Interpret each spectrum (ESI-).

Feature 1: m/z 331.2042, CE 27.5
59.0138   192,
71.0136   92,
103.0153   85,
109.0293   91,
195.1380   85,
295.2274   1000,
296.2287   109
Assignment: The ion is C18H32ClO3-.

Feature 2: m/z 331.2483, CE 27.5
58.0058   6,
125.0973   13 (C8H13O-),
127.1127   61 (C8H15O-),
143.1078   14 (C8H15O2- (loss of C10H20O3)),
155.1080   17 (C9H15O2- (loss of C9H20O3)),
157.1232   41 (C9H17O2- (loss of C9H18O3)),
171.1022   23 (C9H15O3- (loss of C9H20O2)),
187.1336   9 (C10H19O3- (loss of C8H16O2)),
201.1140   9 (C10H17O4- (loss of C8H18O)),
295.2274   15,
311.2218   10,
313.2380   71,
314.2418   11,
329.2334   41,
331.2484   1000 (C18H35O5- precursor)
Assignment: The ion is C18H35O5-. Likely class: Fatty Acyls.

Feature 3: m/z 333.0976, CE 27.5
59.0137   154 (C2H3O2-),
65.0396   36,
81.0345   48 (C5H5O-),
83.0502   199 (C5H7O-),
85.0295   35,
93.0345   924 (C6H5O-),
94.0378   35,
107.0502   64 (C7H7O-),
109.0294   85 (C6H5O2-),
111.0451   1000 (C6H7O2-),
112.0484   34,
123.0452   27,
125.0607   89 (C7H9O2-),
135.0451   350 (C8H7O2- (loss of C9H10O5)),
137.0243   205 (C7H5O3- (loss of C10H12O4)),
153.0556   448 (C8H9O3- (loss of C9H8O4)),
154.0588   24,
155.0350   33,
179.0348   32,
197.0454   36,
273.0765   549 (C15H13O5- (loss of C2H4O2)),
274.0798   61,
291.0875   20,
315.0869   99,
333.0977   20 (C17H17O7- precursor)
Assignment: Ion formula probably C17H17O7-.

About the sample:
Study organism: Osmanthus fragrans
Instrument: Q Exactive
Project: Reference metabolome of Osmanthus fragrans, several tissues, redundant spectra removed
